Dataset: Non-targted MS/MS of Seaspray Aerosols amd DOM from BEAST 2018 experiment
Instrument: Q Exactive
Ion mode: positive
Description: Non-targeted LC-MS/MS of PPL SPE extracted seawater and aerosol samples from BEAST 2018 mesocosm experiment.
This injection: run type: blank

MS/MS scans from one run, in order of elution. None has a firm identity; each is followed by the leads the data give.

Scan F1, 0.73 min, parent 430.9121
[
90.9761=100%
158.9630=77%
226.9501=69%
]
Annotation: Reads as salt cluster ion (C6H6O12Na7+).

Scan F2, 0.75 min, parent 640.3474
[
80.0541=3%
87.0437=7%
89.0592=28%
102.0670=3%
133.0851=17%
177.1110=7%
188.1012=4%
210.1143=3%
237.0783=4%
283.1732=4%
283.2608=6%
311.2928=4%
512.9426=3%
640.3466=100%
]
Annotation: Tentative formulas, best first: C33H54NO9S+ 0.41.

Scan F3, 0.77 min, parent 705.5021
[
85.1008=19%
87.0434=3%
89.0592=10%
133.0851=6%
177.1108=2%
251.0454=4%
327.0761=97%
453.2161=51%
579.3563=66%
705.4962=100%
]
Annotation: No annotation.
